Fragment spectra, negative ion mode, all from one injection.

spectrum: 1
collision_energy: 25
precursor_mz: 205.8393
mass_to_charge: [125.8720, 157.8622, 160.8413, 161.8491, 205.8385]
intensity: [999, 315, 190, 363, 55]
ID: Reads as inorganic or metal-containing ion. Confidence 0.80. tR 19.8 min.

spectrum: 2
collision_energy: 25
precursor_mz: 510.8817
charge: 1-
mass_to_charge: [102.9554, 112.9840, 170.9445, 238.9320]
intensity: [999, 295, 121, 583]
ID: Reads as inorganic or metal-containing ion. Confidence 0.80. tR 19.8 min.

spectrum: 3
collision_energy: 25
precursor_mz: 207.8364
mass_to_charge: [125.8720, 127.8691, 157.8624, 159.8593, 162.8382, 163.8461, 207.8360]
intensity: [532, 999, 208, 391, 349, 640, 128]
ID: Reads as inorganic or metal-containing ion. Confidence 0.80. tR 19.8 min.

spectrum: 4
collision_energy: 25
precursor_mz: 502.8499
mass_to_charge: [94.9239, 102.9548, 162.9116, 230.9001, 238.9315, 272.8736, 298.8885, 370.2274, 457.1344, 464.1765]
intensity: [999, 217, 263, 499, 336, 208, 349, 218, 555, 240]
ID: Reads as inorganic or metal-containing ion. Confidence 0.80. tR 19.8 min.

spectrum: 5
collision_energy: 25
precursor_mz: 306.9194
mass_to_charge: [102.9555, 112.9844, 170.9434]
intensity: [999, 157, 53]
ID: Reads as inorganic or metal-containing ion. Confidence 0.80. tR 19.8 min.

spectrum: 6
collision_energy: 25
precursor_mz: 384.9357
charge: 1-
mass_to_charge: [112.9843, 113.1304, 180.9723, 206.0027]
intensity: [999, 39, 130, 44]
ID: Reads as inorganic or metal-containing ion. Confidence 0.65. tR 19.8 min.

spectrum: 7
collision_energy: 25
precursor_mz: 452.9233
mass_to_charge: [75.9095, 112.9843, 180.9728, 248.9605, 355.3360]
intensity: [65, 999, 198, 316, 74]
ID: Reads as inorganic or metal-containing ion. Confidence 0.80. tR 19.8 min.

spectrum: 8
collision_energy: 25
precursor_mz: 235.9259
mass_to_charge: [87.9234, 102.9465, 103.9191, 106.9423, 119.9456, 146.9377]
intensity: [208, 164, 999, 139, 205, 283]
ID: Reads as inorganic or metal-containing ion. Confidence 0.80. tR 19.8 min.

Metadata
Species: Homo sapiens
Acquired on: Thermo Q Exactive Orbitrap
Material: renal cancer cells
Medium: DMEM with 10% fetal bovine serum
Extract: methanol-chloroform lipid extraction
Method: negative ion mode
Strain: RCC4
Genotype: STBD1 knockdown (shSTBD1)
Title: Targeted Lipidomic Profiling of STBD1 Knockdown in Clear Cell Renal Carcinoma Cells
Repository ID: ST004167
